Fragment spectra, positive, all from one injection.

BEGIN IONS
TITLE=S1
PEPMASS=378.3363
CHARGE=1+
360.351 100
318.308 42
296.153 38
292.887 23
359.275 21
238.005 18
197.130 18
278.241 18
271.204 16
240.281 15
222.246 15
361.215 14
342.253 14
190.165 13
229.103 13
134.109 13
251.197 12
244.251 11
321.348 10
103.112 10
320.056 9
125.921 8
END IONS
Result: Best ion formula, uncertain: C22H45NNaO2+. Another ion of the same compound would help confirm this. Some main peaks are unassigned, so the spectrum may be mixed. It comes off at 33.8 min.

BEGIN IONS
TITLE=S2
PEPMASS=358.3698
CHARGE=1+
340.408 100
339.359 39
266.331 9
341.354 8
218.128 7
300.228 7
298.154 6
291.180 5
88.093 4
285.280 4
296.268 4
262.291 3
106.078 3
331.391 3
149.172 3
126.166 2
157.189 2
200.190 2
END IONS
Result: Best ion formula, uncertain: C22H48NO2+. It comes off at 33.9 min.

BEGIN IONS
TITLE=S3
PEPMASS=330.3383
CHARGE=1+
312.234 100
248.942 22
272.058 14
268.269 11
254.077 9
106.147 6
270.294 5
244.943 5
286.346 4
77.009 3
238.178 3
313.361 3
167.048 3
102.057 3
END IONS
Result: Best ion formula, uncertain: C20H44NO2+. Some main peaks are unassigned, so the spectrum may be mixed. It comes off at 33.9 min.

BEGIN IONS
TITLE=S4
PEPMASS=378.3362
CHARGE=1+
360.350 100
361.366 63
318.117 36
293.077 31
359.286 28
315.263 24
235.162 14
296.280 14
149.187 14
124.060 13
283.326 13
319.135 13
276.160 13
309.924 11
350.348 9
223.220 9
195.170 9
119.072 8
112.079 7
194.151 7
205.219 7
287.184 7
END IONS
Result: Best ion formula, uncertain: C22H45NNaO2+. Another ion of the same compound would help confirm this. Some main peaks are unassigned, so the spectrum may be mixed. It comes off at 34.0 min.

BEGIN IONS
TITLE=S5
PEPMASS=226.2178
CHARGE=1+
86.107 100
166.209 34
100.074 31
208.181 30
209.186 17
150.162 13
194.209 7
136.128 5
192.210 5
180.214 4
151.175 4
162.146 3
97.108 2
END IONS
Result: Best ion formula, uncertain: C14H28NO+. This scan alone may not settle the call. Some main peaks are unassigned, so the spectrum may be mixed. It comes off at 33.9 min.

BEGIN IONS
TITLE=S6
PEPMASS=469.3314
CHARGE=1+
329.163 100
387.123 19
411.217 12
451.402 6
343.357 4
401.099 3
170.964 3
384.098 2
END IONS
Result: Best ion formula, uncertain: C28H46NaO4+. This scan alone may not settle the call. Some main peaks are unassigned, so the spectrum may be mixed. It comes off at 33.8 min.

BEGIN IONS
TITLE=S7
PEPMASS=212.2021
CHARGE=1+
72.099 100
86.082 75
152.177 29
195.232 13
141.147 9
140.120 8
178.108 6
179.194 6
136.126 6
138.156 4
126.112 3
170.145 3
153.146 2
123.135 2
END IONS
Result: Best ion formula, uncertain: C13H26NO+. Some main peaks are unassigned, so the spectrum may be mixed. It comes off at 33.8 min.

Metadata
Organism: Homo sapiens
Acquired on: LTQ Orbitrap Velos
Run details: time: 48 h; treatment: viral protein NSP5 plasmid; material: cells; strain: HEK293T
Study: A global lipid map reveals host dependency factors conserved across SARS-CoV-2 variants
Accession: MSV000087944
